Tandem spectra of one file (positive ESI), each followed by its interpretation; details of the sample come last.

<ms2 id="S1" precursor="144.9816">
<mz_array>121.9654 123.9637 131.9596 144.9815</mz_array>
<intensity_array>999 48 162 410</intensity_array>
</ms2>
Reads as inorganic or metal-containing ion. Confidence 0.80. tR 13.1 min.

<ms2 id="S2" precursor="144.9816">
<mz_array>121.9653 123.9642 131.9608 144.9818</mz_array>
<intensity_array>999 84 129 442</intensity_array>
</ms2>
Reads as inorganic or metal-containing ion. Confidence 0.80. tR 13.0 min.

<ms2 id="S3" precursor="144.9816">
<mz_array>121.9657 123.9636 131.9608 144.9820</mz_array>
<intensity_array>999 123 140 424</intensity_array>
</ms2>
Reads as inorganic or metal-containing ion. Confidence 0.80. tR 13.0 min.

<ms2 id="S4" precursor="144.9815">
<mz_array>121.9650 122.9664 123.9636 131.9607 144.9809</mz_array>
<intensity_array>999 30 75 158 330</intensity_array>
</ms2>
Reads as inorganic or metal-containing ion. Confidence 0.80. tR 13.1 min.

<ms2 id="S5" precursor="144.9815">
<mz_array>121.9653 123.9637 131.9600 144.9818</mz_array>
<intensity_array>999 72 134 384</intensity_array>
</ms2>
Reads as inorganic or metal-containing ion. Confidence 0.80. tR 13.1 min.

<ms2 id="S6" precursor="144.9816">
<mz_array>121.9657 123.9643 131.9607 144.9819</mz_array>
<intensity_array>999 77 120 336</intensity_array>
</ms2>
Reads as inorganic or metal-containing ion. Confidence 0.80. tR 13.1 min.

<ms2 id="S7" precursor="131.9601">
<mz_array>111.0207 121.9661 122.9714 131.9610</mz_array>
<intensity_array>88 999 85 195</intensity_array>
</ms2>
Reads as inorganic or metal-containing ion. A better scan would help confirm this. Confidence 0.76. tR 13.1 min.

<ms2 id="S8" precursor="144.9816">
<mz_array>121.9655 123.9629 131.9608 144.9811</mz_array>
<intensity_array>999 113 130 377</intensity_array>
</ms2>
Reads as inorganic or metal-containing ion. Confidence 0.80. tR 13.0 min.

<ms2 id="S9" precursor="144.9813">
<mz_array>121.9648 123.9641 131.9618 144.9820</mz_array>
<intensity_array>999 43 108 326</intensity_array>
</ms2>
Reads as inorganic or metal-containing ion. Confidence 0.80. tR 13.0 min.

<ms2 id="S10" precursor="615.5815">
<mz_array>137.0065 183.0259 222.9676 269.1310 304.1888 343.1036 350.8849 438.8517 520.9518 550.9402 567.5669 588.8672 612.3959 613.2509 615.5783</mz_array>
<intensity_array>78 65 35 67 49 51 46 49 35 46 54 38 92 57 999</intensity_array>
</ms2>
Best ion formula, uncertain: C38H76N2NaO2+. Another ion of the same compound would help confirm this. tR 13.1 min.

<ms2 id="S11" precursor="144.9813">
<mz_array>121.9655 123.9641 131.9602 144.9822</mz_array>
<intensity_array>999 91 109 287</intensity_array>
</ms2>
Reads as inorganic or metal-containing ion. Confidence 0.80. tR 13.0 min.

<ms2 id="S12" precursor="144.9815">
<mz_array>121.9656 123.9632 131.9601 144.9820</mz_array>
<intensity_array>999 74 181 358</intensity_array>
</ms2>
Reads as inorganic or metal-containing ion. Confidence 0.80. tR 13.0 min.

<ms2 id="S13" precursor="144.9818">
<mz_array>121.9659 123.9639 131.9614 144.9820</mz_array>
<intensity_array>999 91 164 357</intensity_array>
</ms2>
Reads as inorganic or metal-containing ion. Confidence 0.80. tR 13.1 min.

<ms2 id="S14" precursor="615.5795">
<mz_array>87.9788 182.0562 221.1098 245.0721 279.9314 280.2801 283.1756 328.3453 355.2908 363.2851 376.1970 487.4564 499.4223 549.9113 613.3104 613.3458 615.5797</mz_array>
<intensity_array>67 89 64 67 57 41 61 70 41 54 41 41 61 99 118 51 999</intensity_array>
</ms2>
Best ion formula, uncertain: C38H76N2NaO2+. Another ion of the same compound would help confirm this. tR 13.1 min.

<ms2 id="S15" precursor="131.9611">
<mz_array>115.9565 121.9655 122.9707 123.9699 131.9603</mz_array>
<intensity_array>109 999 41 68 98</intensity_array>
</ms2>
Reads as inorganic or metal-containing ion. A better scan would help confirm this. Confidence 0.76. tR 13.0 min.

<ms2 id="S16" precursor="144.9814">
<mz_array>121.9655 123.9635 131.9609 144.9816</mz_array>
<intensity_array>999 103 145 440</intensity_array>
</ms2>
Reads as inorganic or metal-containing ion. Confidence 0.80. tR 13.0 min.

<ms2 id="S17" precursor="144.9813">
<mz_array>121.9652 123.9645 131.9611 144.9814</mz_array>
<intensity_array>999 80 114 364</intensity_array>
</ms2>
Reads as inorganic or metal-containing ion. Confidence 0.80. tR 13.0 min.

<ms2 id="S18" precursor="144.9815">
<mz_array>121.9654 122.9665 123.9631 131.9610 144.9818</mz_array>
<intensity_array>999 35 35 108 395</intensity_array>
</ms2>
Reads as inorganic or metal-containing ion. Confidence 0.80. tR 13.1 min.

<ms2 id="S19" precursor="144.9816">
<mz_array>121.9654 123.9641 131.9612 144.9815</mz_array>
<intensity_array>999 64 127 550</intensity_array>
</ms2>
Reads as inorganic or metal-containing ion. Confidence 0.80. tR 13.1 min.

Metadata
MS platform: maXis 4G
Run type: blank
Data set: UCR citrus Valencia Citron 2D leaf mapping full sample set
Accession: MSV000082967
